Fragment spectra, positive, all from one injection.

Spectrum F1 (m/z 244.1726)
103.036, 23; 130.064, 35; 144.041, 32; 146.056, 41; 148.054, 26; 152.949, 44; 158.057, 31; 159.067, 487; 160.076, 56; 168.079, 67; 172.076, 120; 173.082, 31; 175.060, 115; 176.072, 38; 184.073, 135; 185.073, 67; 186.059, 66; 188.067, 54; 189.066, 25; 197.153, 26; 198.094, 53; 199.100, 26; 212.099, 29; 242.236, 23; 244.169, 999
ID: Best ion formula, uncertain: C16H22NO+. A better scan would help confirm this. tR 3.8 min.
Peak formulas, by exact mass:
130.064 C9H8N+
160.076 C10H10NO+ (loss of C6H12)
172.076 C11H10NO+ (loss of C5H12)
244.169 C16H22NO+ (precursor)

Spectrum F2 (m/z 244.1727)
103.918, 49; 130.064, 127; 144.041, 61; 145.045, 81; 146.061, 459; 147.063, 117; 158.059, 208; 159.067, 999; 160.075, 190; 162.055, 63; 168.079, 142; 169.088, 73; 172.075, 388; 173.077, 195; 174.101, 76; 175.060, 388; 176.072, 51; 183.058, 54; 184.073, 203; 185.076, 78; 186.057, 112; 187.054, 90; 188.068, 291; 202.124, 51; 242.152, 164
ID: Ion C16H22NO+, likely [M+H]+ of C16H21NO; structure open. Likely class: Quinolines and derivatives. tR 3.8 min.
Peak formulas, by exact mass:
130.064 C9H8N+
146.061 C9H8NO+ (loss of C7H14)
158.059 C10H8NO+ (loss of C6H14)
160.075 C10H10NO+ (loss of C6H12)
172.075 C11H10NO+ (loss of C5H12)
202.124 C13H16NO+ (loss of C3H6)

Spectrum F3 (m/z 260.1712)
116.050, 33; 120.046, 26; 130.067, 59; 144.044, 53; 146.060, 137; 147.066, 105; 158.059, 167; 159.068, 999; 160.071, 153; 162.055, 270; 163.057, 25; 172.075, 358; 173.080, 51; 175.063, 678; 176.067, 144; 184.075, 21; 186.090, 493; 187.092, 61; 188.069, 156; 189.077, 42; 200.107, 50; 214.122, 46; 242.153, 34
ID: Likely calcium adduct ion: CaC15H26N+. tR 4.0 min.

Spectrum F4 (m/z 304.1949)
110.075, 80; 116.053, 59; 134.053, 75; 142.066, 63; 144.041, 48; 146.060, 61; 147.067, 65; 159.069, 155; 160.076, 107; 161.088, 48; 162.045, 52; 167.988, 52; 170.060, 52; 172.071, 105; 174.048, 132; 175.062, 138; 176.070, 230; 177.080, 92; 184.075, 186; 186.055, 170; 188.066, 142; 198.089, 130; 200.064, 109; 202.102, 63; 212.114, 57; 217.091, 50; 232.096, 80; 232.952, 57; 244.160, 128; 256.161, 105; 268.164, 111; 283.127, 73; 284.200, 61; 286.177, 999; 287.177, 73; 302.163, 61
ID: Best ion formula, uncertain: C18H26NO3+. A better scan would help confirm this. tR 3.9 min.
Peak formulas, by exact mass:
142.066 C10H8N+
146.060 C9H8NO+
160.076 C10H10NO+
176.070 C10H10NO2+
232.096 C13H14NO3+ (loss of C5H12)
286.177 C18H24NO2+ (loss of H2O)

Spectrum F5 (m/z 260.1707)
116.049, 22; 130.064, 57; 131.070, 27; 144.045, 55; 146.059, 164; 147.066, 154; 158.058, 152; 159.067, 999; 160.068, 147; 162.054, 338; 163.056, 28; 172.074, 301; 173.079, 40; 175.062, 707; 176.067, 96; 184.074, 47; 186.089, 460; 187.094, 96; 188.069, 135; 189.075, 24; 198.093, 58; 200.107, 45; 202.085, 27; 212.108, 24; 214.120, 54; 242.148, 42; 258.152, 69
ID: Likely calcium adduct ion: CaC15H26N+. tR 3.8 min.

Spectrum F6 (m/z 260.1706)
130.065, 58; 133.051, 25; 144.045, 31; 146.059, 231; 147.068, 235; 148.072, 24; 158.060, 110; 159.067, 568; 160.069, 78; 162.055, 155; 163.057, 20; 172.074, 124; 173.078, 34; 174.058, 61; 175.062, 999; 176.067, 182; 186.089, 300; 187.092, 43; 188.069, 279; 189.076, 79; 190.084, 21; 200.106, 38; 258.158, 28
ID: Likely calcium adduct ion: CaC15H26N+. tR 3.9 min.

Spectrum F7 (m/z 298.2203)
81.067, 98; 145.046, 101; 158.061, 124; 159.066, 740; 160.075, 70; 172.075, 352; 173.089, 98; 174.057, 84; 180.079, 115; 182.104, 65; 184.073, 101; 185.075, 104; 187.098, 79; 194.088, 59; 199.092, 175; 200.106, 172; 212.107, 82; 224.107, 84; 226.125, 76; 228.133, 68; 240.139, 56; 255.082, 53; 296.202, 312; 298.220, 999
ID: Ion C20H28NO+, likely [M+H]+ of C20H27NO; structure open. A better scan would help confirm this. tR 4.1 min.
Peak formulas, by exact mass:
158.061 C10H8NO+
160.075 C10H10NO+
172.075 C11H10NO+
200.106 C13H14NO+ (loss of C7H14)
212.107 C14H14NO+ (loss of C6H14)
240.139 C16H18NO+ (loss of C4H10)

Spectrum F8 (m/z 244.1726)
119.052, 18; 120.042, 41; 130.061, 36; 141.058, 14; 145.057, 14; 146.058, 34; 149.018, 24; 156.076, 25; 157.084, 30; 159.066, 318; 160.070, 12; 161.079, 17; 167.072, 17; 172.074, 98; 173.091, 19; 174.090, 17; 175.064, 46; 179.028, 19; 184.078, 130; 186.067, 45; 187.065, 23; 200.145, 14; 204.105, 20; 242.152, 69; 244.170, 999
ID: [M+H]+ of C16H21NO, probably HHQ, CCCCCCCc1cc(=O)c2ccccc2[nH]1. A better scan would help confirm this. tR 3.8 min.
Chance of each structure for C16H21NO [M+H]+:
HHQ, CCCCCCCc1cc(=O)c2ccccc2[nH]1, p=89%
something else, p=11%
Peak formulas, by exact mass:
146.058 C9H8NO+ from *c1cc(=O)c2ccccc2[nH]1
172.074 C11H10NO+ from *CCc1cc(=O)c2ccccc2[nH]1
174.090 C11H12NO+ from *CCc1cc(=O)c2ccccc2[nH]1
200.145 C14H18N+ (loss of C2H4O)
244.170 C16H22NO+ (precursor)

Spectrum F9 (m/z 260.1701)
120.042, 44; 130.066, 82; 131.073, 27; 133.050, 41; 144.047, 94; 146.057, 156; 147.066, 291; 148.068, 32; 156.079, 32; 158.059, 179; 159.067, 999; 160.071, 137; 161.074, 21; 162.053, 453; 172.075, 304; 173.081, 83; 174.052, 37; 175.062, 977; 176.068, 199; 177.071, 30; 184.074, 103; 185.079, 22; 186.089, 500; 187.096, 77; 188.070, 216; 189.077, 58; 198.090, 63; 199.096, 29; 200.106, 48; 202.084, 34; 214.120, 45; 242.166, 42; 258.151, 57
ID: Likely calcium adduct ion: CaC15H26N+. tR 3.8 min.

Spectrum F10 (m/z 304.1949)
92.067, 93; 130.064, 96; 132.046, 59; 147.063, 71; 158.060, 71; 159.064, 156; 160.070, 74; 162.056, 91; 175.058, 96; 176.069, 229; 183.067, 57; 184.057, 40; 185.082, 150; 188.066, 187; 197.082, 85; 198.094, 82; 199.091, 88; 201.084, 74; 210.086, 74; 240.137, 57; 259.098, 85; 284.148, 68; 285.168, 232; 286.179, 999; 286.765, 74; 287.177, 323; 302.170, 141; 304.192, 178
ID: Best ion formula, uncertain: C18H26NO3+. A better scan would help confirm this. tR 3.8 min.
Peak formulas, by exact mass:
130.064 C9H8N+
132.046 C8H6NO+
158.060 C10H8NO+
162.056 C9H8NO2+
176.069 C10H10NO2+
240.137 C16H18NO+ (loss of C2H8O2)
286.179 C18H24NO2+ (loss of H2O)
304.192 C18H26NO3+ (precursor)

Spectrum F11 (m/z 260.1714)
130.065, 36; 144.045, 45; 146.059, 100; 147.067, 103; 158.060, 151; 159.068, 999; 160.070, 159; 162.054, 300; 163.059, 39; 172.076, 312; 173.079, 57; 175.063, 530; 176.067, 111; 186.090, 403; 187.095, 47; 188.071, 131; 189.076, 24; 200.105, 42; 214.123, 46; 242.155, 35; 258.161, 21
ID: Likely calcium adduct ion: CaC15H26N+. tR 4.0 min.

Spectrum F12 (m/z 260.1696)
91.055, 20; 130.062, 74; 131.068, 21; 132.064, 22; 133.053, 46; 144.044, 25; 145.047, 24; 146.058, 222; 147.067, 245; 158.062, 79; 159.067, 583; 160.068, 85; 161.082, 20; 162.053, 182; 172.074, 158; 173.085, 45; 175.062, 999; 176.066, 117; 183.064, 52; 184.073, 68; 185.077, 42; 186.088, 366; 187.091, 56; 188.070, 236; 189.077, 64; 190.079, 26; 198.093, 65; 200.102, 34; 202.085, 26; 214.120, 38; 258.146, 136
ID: Likely calcium adduct ion: CaC15H26N+. tR 3.7 min.

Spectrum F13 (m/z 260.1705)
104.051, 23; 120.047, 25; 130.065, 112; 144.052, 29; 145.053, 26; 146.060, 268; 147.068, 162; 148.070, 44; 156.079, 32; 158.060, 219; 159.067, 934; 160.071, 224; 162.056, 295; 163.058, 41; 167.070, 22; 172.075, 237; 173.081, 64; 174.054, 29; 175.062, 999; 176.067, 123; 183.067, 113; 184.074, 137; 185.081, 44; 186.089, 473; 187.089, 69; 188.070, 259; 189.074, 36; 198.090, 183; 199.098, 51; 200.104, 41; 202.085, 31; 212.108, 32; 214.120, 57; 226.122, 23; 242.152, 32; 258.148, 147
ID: Likely calcium adduct ion: CaC15H26N+. tR 3.8 min.

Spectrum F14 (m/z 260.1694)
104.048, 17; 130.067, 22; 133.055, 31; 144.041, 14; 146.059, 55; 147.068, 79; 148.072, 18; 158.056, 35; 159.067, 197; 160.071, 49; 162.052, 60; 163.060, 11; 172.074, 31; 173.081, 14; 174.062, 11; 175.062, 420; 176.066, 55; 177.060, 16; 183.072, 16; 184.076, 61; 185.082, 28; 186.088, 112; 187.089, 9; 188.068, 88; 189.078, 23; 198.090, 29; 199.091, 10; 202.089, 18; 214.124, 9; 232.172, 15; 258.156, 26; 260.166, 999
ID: Likely calcium adduct ion: CaC15H26N+. tR 3.6 min.

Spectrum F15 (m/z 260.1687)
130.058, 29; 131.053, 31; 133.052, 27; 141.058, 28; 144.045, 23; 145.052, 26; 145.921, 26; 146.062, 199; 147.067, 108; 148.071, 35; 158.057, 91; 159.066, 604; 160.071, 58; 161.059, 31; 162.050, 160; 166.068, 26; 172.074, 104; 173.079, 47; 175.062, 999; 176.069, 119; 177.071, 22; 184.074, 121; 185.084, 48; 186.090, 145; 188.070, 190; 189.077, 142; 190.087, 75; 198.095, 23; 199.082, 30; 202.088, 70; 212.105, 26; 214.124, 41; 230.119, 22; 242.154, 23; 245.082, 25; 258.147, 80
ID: Likely calcium adduct ion: CaC15H26N+. tR 3.5 min.

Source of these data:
Organism or sample type: Pseudomonas aeruginosa
Mass spectrometer: microTOF LC
Study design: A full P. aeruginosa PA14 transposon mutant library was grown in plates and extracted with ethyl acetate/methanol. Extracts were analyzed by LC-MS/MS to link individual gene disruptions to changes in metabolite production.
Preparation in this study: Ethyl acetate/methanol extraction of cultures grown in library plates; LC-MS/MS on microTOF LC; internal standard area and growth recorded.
Extract: ethyl acetate/methanol
Strain: PA14
Genotype: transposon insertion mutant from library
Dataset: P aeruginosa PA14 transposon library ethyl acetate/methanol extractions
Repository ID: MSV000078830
